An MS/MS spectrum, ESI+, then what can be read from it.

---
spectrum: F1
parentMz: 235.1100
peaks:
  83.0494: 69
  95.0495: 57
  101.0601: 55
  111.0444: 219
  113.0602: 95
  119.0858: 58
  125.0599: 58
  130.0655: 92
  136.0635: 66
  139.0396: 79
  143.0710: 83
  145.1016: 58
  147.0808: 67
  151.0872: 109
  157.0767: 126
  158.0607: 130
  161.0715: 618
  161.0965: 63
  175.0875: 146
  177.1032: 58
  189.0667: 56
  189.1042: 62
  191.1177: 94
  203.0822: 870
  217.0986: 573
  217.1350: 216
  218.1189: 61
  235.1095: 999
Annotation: C12H15N2O3+; most likely C12H14N2O3 as [M+H]+. No structure assigned. Elutes at 2.4 min.
Annotated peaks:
- 235.1095: C12H15N2O3+ (precursor)
- 203.0822: C11H11N2O2+ loss of CH4O
- 191.1177: C11H15N2O+ loss of CO2
- 189.0667: C10H9N2O2+ loss of C2H6O
- 177.1032: C10H13N2O+ loss of C2H2O2
- 175.0875: C10H11N2O+ loss of C2H4O2
- 161.0965: C11H13O+ loss of CH2N2O2
- 161.0715: C9H9N2O+ loss of C3H6O2
- 158.0607: C10H8NO+ loss of C2H7NO2
- 157.0767: C10H9N2+ loss of C2H6O3
- 151.0872: C8H11N2O+ loss of C4H4O2
- 147.0808: C10H11O+ loss of C2H4N2O2
- 145.1016: C11H13+ loss of CH2N2O3
- 143.0710: C7H11O3+ loss of C5H4N2
- 139.0396: C7H7O3+ loss of C5H8N2
- 130.0655: C9H8N+ loss of C3H7NO3
- 125.0599: C7H9O2+ loss of C5H6N2O
- 119.0858: C9H11+ loss of C3H4N2O3
- 113.0602: C6H9O2+ loss of C6H6N2O
- 111.0444: C6H7O2+ loss of C6H8N2O
- 101.0601: C5H9O2+ loss of C7H6N2O
- 95.0495: C6H7O+ loss of C6H8N2O2
- 83.0494: C5H7O+ loss of C7H8N2O2

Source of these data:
Source given for the study: environmental samples
Acquired on: Q Exactive
Setting: coral reef, Moorea
Material: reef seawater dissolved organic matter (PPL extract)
Extract: solid-phase extraction (PPL)
Title: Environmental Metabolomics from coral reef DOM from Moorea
